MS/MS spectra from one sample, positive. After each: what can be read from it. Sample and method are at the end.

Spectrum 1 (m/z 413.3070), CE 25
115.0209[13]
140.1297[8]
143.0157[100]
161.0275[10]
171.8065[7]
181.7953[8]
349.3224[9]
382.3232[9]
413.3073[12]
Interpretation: Ion formula probably C24H45O3S+. May be an in-source fragment. It comes off at 30.1 min.
Peak formulas, by exact mass: m/z 115.0209 C5H7OS+ | m/z 143.0157 C6H7O2S+ | m/z 413.3073 precursor

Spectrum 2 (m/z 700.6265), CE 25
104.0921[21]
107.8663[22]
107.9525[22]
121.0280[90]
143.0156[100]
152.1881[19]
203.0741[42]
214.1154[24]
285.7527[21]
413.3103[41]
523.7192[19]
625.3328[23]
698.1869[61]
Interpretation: Ion formula probably C42H86NO4S+. Another ion of the same compound would help confirm this. It comes off at 30.1 min.

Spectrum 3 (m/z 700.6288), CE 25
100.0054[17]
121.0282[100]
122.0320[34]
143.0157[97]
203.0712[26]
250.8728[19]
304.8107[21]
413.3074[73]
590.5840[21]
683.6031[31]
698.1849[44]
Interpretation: Ion formula probably C42H86NO4S+. Another ion of the same compound would help confirm this. It comes off at 30.1 min.

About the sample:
Species: Hevea guianensis
Instrument: Thermo LTQ XL
Run details: method: positive mode, reversed phase C18; material: latex; chromatography: Reversed phase; CERI L-column3 C18 Metal-Free column (100 x 2mm, 2µm)
Title: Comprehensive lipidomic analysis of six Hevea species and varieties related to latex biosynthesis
